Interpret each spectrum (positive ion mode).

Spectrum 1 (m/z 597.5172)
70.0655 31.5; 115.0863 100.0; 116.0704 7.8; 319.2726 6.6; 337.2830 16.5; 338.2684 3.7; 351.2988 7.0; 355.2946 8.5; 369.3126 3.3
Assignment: Likely formula C35H68N2O5 ([M+H]+, ion C35H69N2O5+). Likely class: Carboxylic acids and derivatives. tR 23.9 min.
Structure candidates for C35H68N2O5 [M+H]+, most likely first: CCCCCCCCCCCCC(CC(=O)NC(CCCN)C(=O)O)OC(=O)CCCCCCCCCCCC(C)C (in silico) (0.10); CC(C)CCCCCCCCCCCC(=O)OC(CCCCCCCCCC(C)C)CC(=O)NC(CCCN)C(=O)O (in silico) (0.05); CCCCCCCCCCCCCCC(=O)OC(CCCCCCC)CCCCCCC(=O)NC(CCCN)C(=O)O (0.03); 5-amino-2-(9-undecanoyloxynonadecanoylamino)pentanoic acid, CCCCCCCCCCC(=O)OC(CCCCCCCCCC)CCCCCCCC(=O)NC(CCCN)C(=O)O (0.03); none of these (0.79)
Peak assignments: 70.0655 C4H8N+; 115.0863 C5H11N2O+; 116.0704 C5H10NO2+; 319.2726 C20H35N2O+; 337.2830 C20H37N2O2+; 351.2988 C21H39N2O2+; 355.2946 C20H39N2O3+

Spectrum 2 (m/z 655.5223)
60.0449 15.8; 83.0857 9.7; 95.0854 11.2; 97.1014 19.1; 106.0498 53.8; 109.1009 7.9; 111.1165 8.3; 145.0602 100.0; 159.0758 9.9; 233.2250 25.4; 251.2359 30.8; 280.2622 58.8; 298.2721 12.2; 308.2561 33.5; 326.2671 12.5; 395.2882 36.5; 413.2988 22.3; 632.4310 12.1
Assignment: Likely formula C37H70N2O7 ([M+H]+, ion C37H71N2O7+). tR 23.7 min.
Structure candidates for C37H70N2O7 [M+H]+, most likely first: CC(C)CCCCCCCCCCCC(=O)OC(CCCCCCCCCCCC(C)C)CC(=O)NCC(=O)NC(CO)C(=O)O (0.30); NAGlySer 15:0/17:0, CCCCCCCCCCCCCCC(=O)OC(CCCCCCCC)CCCCCCCC(=O)NCC(=O)NC(CO)C(=O)O (0.03); none of these (0.67)
Peak assignments: 60.0449 C2H6NO+; 83.0857 C6H11+; 95.0854 C7H11+; 97.1014 C7H13+; 106.0498 C3H8NO3+; 109.1009 C8H13+; 111.1165 C8H15+; 145.0602 C5H9N2O3+; 159.0758 C6H11N2O3+; 233.2250 C17H29+; 251.2359 C17H31O+; 280.2622 C18H34NO+; 326.2671 C19H36NO3+; 395.2882 C22H39N2O4+; 413.2988 C22H41N2O5+

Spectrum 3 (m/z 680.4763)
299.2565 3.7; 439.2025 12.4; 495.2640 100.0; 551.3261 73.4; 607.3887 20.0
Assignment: [M+NH4]+ of C42H63O4P; best candidate, uncertain: Tris(2,4-di-tert-butylphenyl)phosphate, CC(C)(C)c1ccc(OP(=O)(Oc2ccc(C(C)(C)C)cc2C(C)(C)C)Oc2ccc(C(C)(C)C)cc2C(C)(C)C)c(C(C)(C)C)c1. Likely class: Organic phosphoric acids and derivatives. tR 23.8 min.
Structure candidates for C42H63O4P [M+NH4]+, most likely first: Tris(2,4-di-tert-butylphenyl)phosphate, CC(C)(C)c1ccc(OP(=O)(Oc2ccc(C(C)(C)C)cc2C(C)(C)C)Oc2ccc(C(C)(C)C)cc2C(C)(C)C)c(C(C)(C)C)c1 (0.63); none of these (0.37)
Peak assignments: 439.2025 C26H32O4P+; 495.2640 C30H40O4P+; 551.3261 C34H48O4P+; 607.3887 C38H56O4P+ loss of C4H11N

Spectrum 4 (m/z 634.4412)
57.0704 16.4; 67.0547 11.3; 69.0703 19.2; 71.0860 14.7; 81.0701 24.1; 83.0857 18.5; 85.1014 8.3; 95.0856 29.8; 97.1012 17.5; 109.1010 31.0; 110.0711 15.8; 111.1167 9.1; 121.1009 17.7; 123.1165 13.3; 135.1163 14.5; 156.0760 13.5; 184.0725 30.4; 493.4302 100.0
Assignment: Ion formula C33H65NO8P+; adduct and structure open. Likely class: Glycerophospholipids. tR 23.9 min.
Peak assignments: 57.0704 C4H9+; 67.0547 C5H7+; 69.0703 C5H9+; 71.0860 C5H11+; 81.0701 C6H9+; 83.0857 C6H11+; 85.1014 C6H13+; 95.0856 C7H11+; 97.1012 C7H13+; 109.1010 C8H13+; 111.1167 C8H15+; 121.1009 C9H13+; 135.1163 C10H15+; 184.0725 C5H15NO4P+

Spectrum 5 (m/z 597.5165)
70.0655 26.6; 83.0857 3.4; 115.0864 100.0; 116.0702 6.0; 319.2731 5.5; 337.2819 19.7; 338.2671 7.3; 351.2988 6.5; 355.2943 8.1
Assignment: Likely formula C35H68N2O5 ([M+H]+, ion C35H69N2O5+). Likely class: Carboxylic acids and derivatives. tR 23.7 min.
Structure candidates for C35H68N2O5 [M+H]+, most likely first: CCCCCCCCCCCCC(CC(=O)NC(CCCN)C(=O)O)OC(=O)CCCCCCCCCCCC(C)C (in silico) (0.10); CC(C)CCCCCCCCCCCC(=O)OC(CCCCCCCCCC(C)C)CC(=O)NC(CCCN)C(=O)O (in silico) (0.05); CCCCCCCCCCCCCCC(=O)OC(CCCCCCC)CCCCCCC(=O)NC(CCCN)C(=O)O (0.03); 5-amino-2-(9-undecanoyloxynonadecanoylamino)pentanoic acid, CCCCCCCCCCC(=O)OC(CCCCCCCCCC)CCCCCCCC(=O)NC(CCCN)C(=O)O (0.03); none of these (0.79)
Peak assignments: 70.0655 C4H8N+; 115.0864 C5H11N2O+; 116.0702 C5H10NO2+; 319.2731 C20H35N2O+; 338.2671 C20H36NO3+; 351.2988 C21H39N2O2+; 355.2943 C20H39N2O3+

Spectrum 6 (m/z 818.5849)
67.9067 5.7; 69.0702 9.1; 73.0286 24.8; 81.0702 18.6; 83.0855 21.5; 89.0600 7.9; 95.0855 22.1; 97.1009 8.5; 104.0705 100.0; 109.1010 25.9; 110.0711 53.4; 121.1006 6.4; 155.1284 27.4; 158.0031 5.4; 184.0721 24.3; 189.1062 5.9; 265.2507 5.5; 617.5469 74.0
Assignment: By mass alone: 155.1284 C7H15N4+, 121.1006 C9H13+, 110.0711 C5H8N3+, 109.1010 C8H13+, 104.0705 C4H10NO2+, 97.1009 C7H13+, 95.0855 C7H11+, 89.0600 C4H9O2+, 83.0855 C6H11+, 81.0702 C6H9+, 73.0286 C3H5O2+, 69.0702 C5H9+. tR 23.8 min.

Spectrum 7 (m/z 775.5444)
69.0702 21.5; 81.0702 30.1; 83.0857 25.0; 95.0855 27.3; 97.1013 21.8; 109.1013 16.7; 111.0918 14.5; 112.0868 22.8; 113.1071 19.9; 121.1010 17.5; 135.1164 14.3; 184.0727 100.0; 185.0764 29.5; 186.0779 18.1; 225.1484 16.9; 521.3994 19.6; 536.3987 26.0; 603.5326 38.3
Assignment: By mass alone: 135.1164 C10H15+, 121.1010 C9H13+, 113.1071 C6H13N2+, 112.0868 C5H10N3+, 111.0918 C6H11N2+, 109.1013 C8H13+, 97.1013 C7H13+, 95.0855 C7H11+, 83.0857 C6H11+, 81.0702 C6H9+, 69.0702 C5H9+. tR 23.7 min.

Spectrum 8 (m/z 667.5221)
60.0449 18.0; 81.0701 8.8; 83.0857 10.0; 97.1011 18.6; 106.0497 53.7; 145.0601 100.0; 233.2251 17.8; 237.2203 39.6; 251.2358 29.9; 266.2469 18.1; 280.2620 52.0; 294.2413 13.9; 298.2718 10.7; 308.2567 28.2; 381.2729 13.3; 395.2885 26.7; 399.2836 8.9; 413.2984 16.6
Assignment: Likely formula C38H70N2O7 ([M+H]+, ion C38H71N2O7+). Likely class: Carboxylic acids and derivatives. tR 23.8 min.
Structure candidates for C38H70N2O7 [M+H]+, most likely first: CCCCCCC=CCCCCCCCC(=O)OC(CCCCCCCC)CCCCCCCC(=O)NCC(=O)NC(CO)C(=O)O (0.11); CC(C)CCCCCCCCC=CCCC(=O)OC(CCCCCCCCCCCC(C)C)CC(=O)NCC(=O)NC(CO)C(=O)O (in silico) (0.03); none of these (0.86)
Peak assignments: 60.0449 C2H6NO+; 81.0701 C6H9+; 83.0857 C6H11+; 97.1011 C7H13+; 106.0497 C3H8NO3+; 145.0601 C5H9N2O3+; 233.2251 C17H29+; 237.2203 C16H29O+; 251.2358 C17H31O+; 266.2469 C17H32NO+; 280.2620 C18H34NO+; 294.2413 C18H32NO2+; 308.2567 C19H34NO2+; 381.2729 C21H37N2O4+; 395.2885 C22H39N2O4+; 399.2836 C21H39N2O5+

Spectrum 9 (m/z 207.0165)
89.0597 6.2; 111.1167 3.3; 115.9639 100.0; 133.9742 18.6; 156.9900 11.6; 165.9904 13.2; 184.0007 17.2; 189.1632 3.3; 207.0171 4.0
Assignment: Likely inorganic or metal-containing ion. tR 23.6 min.

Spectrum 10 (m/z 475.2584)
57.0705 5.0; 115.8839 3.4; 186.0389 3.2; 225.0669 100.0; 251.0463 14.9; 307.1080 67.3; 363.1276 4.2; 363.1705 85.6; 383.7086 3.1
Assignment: Candidate ion formulas, none certain: C27H40O5P+, score 0.43. tR 23.7 min.

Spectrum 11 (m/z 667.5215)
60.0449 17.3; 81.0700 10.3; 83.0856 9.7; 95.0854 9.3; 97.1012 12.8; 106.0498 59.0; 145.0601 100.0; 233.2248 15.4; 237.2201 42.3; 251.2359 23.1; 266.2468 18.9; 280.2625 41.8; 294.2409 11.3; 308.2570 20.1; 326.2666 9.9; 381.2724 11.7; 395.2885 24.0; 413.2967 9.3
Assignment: Likely formula C38H70N2O7 ([M+H]+, ion C38H71N2O7+). Likely class: Carboxylic acids and derivatives. tR 23.6 min.
Structure candidates for C38H70N2O7 [M+H]+, most likely first: CCCCCCC=CCCCCCCCC(=O)OC(CCCCCCCC)CCCCCCCC(=O)NCC(=O)NC(CO)C(=O)O (0.11); CC(C)CCCCCCCCC=CCCC(=O)OC(CCCCCCCCCCCC(C)C)CC(=O)NCC(=O)NC(CO)C(=O)O (in silico) (0.03); none of these (0.86)
Peak assignments: 60.0449 C2H6NO+; 81.0700 C6H9+; 83.0856 C6H11+; 95.0854 C7H11+; 97.1012 C7H13+; 106.0498 C3H8NO3+; 145.0601 C5H9N2O3+; 237.2201 C16H29O+; 251.2359 C17H31O+; 266.2468 C17H32NO+; 280.2625 C18H34NO+; 308.2570 C19H34NO2+; 395.2885 C22H39N2O4+

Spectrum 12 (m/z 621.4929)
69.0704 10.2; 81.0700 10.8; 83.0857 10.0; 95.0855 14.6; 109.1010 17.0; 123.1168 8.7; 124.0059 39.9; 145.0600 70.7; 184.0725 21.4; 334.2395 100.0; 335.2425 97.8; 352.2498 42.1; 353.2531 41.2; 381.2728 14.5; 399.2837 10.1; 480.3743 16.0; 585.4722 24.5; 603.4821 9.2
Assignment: Likely formula C34H69NO6S ([M+H]+, ion C34H70NO6S+). The selected precursor is its M+1 isotope peak. tR 23.9 min.

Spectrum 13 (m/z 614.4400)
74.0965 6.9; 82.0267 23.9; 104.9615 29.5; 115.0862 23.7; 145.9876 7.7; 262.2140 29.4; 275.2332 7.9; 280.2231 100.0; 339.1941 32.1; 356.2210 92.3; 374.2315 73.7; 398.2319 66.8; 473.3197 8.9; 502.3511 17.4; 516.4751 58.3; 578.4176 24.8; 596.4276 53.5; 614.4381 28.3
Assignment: Ion formula probably C32H65NNaO6S+. tR 23.9 min.
Structure candidates for C32H65NO6S [M+Na]+, most likely first: CC(C)CCCCCCCCCCCC(O)C(CS(=O)(=O)O)NC(=O)C(O)CCCCCCCCCCC(C)C (0.19); none of these (0.81)
Peak assignments: 74.0965 C4H12N+; 82.0267 C2H5NNaO+; 104.9615 H2NaO3S+; 145.9876 C2H5NNaO3S+; 262.2140 C15H29NNaO+; 275.2332 C17H32NaO+; 280.2231 C15H31NNaO2+; 356.2210 C17H35NNaO3S+; 374.2315 C17H37NNaO4S+; 398.2319 C19H37NNaO4S+; 502.3511 C25H53NNaO5S+; 516.4751 C32H63NNaO2+ loss of H2O4S; 614.4381 C32H65NNaO6S+ (precursor)

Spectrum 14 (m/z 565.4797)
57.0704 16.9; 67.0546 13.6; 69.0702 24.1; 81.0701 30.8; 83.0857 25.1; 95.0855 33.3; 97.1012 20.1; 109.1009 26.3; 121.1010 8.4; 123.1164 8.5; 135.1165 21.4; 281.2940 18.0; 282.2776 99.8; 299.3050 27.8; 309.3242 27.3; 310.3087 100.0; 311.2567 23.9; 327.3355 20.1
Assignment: Ion formula C35H65O5+; adduct and structure open. Much of the strong signal is not assigned to this ion. tR 23.9 min.

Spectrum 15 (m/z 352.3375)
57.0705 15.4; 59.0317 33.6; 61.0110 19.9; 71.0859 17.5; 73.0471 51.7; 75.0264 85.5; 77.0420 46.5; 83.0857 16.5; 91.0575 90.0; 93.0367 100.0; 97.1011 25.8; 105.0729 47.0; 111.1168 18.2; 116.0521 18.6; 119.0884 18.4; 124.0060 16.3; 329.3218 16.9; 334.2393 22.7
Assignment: By mass alone: 111.1168 C8H15+, 97.1011 C7H13+, 83.0857 C6H11+, 71.0859 C5H11+, 57.0705 C4H9+. tR 23.8 min.

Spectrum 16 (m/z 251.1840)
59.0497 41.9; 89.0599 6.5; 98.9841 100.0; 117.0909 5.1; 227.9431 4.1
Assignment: Ion formula C12H27O5+; adduct and structure open. Much of the strong signal is not assigned to this ion. tR 23.8 min.

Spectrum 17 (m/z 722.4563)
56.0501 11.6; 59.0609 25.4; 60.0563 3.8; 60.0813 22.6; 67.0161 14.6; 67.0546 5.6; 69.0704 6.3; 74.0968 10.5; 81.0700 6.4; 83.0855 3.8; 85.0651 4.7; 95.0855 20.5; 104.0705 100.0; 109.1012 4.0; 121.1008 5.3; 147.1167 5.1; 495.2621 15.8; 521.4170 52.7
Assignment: By mass alone: 147.1167 C11H15+, 121.1008 C9H13+, 104.0705 C4H10NO2+, 95.0855 C7H11+, 81.0700 C6H9+, 74.0968 C4H12N+, 69.0704 C5H9+, 67.0546 C5H7+, 60.0813 C3H10N+, 59.0609 C2H7N2+, 56.0501 C3H6N+. tR 23.8 min.

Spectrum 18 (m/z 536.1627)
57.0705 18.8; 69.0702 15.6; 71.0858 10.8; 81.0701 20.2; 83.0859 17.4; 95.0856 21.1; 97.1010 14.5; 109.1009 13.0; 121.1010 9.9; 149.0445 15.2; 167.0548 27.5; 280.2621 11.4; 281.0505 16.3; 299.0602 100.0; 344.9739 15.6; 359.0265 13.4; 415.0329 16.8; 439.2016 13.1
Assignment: By mass alone: 149.0445 C5H9O5+, 121.1010 C9H13+, 109.1009 C8H13+, 97.1010 C7H13+, 95.0856 C7H11+, 83.0859 C6H11+, 81.0701 C6H9+, 71.0858 C5H11+, 69.0702 C5H9+, 57.0705 C4H9+. tR 23.6 min.

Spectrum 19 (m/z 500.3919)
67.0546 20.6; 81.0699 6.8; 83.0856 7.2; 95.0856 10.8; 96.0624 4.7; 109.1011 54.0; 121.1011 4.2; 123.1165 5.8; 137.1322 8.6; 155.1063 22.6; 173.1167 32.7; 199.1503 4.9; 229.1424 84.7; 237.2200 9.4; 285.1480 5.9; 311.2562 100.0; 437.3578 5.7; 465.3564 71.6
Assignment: Ion formula C28H54NO6+; adduct and structure open. Likely class: Glycerolipids. tR 23.8 min.
Peak assignments: 67.0546 C5H7+; 81.0699 C6H9+; 83.0856 C6H11+; 95.0856 C7H11+; 109.1011 C8H13+; 121.1011 C9H13+; 137.1322 C10H17+; 155.1063 C9H15O2+; 173.1167 C9H17O3+; 229.1424 C12H21O4+; 237.2200 C16H29O+; 465.3564 C28H49O5+ loss of H2O + NH3

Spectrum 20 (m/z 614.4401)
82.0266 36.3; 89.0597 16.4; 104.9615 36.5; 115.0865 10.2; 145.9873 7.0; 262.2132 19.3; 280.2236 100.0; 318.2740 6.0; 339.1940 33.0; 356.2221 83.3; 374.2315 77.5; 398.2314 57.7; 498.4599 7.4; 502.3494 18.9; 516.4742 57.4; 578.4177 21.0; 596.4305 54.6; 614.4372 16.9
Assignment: Ion formula probably C32H65NNaO6S+. tR 23.7 min.
Structure candidates for C32H65NO6S [M+Na]+, most likely first: CC(C)CCCCCCCCCCCC(O)C(CS(=O)(=O)O)NC(=O)C(O)CCCCCCCCCCC(C)C (0.19); none of these (0.81)
Peak assignments: 82.0266 C2H5NNaO+; 104.9615 H2NaO3S+; 145.9873 C2H5NNaO3S+; 262.2132 C15H29NNaO+; 280.2236 C15H31NNaO2+; 356.2221 C17H35NNaO3S+; 374.2315 C17H37NNaO4S+; 398.2314 C19H37NNaO4S+; 516.4742 C32H63NNaO2+ loss of H2O4S; 596.4305 C32H63NNaO5S+ loss of H2O; 614.4372 C32H65NNaO6S+ (precursor)

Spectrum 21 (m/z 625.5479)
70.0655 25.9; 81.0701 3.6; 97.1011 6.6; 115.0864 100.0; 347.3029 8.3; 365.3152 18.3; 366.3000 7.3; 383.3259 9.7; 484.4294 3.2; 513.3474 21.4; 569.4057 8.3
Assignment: Likely formula C37H72N2O5 ([M+H]+, ion C37H73N2O5+). Likely class: Carboxylic acids and derivatives. tR 23.8 min.
Structure candidates for C37H72N2O5 [M+H]+, most likely first: Ornithine-containing lipid, CC(C)CCCCCCCCCCCC(=O)OC(CCCCCCCCCCCC(C)C)CC(=O)NC(CCCN)C(=O)O (0.15); CCCCCCCCCCCCCCC(CC(=O)NC(CCCN)C(=O)O)OC(=O)CCCCCCCCCCCC(C)C (in silico) (0.06); CCCCCCCCCCCCCCC(=O)OC(CCCCCCCCCCCCCC)CC(=O)NC(CCCN)C(=O)O (in silico) (0.03); none of these (0.76)
Peak assignments: 70.0655 C4H8N+; 97.1011 C7H13+; 115.0864 C5H11N2O+; 365.3152 C22H41N2O2+; 366.3000 C22H40NO3+; 383.3259 C22H43N2O3+

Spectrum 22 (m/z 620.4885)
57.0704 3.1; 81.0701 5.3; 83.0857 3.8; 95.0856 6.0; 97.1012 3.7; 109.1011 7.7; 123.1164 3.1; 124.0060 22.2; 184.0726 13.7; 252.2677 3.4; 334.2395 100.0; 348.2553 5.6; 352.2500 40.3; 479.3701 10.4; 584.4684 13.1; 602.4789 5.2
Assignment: [M+H]+ of C34H69NO6S; a weak lead is Sulfobacin A, CC(C)CCCCCCCCCCCC(O)CC(=O)NC(CS(=O)(=O)O)C(O)CCCCCCCCCCCC(C)C or something close to it. Likely class: Fatty Acyls. tR 23.9 min.
Structure candidates for C34H69NO6S [M+H]+, most likely first: Sulfobacin A, CC(C)CCCCCCCCCCCC(O)CC(=O)NC(CS(=O)(=O)O)C(O)CCCCCCCCCCCC(C)C (0.55); CCCCCCCCCCCCCCCC(O)C(=O)NC(CS(=O)(=O)O)C(O)CCCCCCCCCCCCCC (0.09); none of these (0.36)
Peak assignments: 81.0701 C6H9+; 95.0856 C7H11+; 109.1011 C8H13+; 124.0060 C2H6NO3S+; 184.0726 C9H12O4+•; 334.2395 C17H36NO3S+; 348.2553 C18H38NO3S+; 352.2500 C17H38NO4S+; 584.4684 C34H66NO4S+ loss of 2 H2O; 602.4789 C34H68NO5S+ loss of H2O

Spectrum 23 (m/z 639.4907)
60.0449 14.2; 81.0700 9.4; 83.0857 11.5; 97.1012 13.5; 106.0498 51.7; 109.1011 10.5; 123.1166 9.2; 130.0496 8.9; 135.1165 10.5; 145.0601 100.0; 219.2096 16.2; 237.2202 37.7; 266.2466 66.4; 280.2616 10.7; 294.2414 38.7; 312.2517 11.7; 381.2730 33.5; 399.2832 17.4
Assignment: Likely formula C36H66N2O7 ([M+H]+, ion C36H67N2O7+). Likely class: Carboxylic acids and derivatives. tR 23.8 min.
Structure candidates for C36H66N2O7 [M+H]+, most likely first: CC(C)CCCCCCCC=CCCC(=O)OC(CCCCCCCCCCC(C)C)CC(=O)NCC(=O)NC(CO)C(=O)O (0.30); CCCCCC=CCCCCCCCC(=O)OC(CCCCCCCC)CCCCCCC(=O)NCC(=O)NC(CO)C(=O)O (0.11); none of these (0.59)
Peak assignments: 60.0449 C2H6NO+; 81.0700 C6H9+; 83.0857 C6H11+; 97.1012 C7H13+; 106.0498 C3H8NO3+; 109.1011 C8H13+; 130.0496 C5H8NO3+; 135.1165 C10H15+; 145.0601 C5H9N2O3+; 219.2096 C16H27+; 237.2202 C16H29O+; 266.2466 C17H32NO+; 294.2414 C18H32NO2+; 312.2517 C18H34NO3+; 381.2730 C21H37N2O4+; 399.2832 C21H39N2O5+

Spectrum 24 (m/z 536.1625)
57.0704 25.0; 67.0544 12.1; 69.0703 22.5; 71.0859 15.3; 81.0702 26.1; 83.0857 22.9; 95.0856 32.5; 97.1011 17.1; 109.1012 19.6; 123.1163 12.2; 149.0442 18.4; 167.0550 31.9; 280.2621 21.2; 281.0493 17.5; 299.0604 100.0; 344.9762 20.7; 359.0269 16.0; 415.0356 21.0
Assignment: By mass alone: 109.1012 C8H13+, 97.1011 C7H13+, 95.0856 C7H11+, 83.0857 C6H11+, 81.0702 C6H9+, 71.0859 C5H11+, 69.0703 C5H9+, 67.0544 C5H7+, 57.0704 C4H9+. tR 23.9 min.

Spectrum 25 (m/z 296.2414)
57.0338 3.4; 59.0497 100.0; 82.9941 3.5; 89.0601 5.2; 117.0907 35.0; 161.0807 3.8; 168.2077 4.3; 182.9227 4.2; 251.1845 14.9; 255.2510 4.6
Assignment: Likely formula C14H30O5 ([M+NH4]+, ion C14H34NO5+). tR 23.9 min.
Structure candidates for C14H30O5 [M+NH4]+, most likely first: CCOCC(C)OCC(C)OCC(C)OCC(C)O (0.27); 2-[2-[2-(2-ethoxypropoxy)propoxy]propoxy]propan-1-ol, CCOC(C)COC(C)COC(C)COC(C)CO (0.08); CCOCCCOCCCOCCCOCCCO (in silico) (0.03); none of these (0.62)
Peak assignments: 59.0497 C3H7O+; 89.0601 C4H9O2+; 117.0907 C6H13O2+; 251.1845 C12H27O5+ loss of C2H7N

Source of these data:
Sample origin: Rhodococcus fascians
MS platform: Q Exactive Plus
Preparation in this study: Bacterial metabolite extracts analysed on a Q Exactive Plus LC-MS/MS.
Material: bacterial metabolite extract
Setting: Wadden Sea isolate
Project: microbeMASST submission MPI Bremen
Accession: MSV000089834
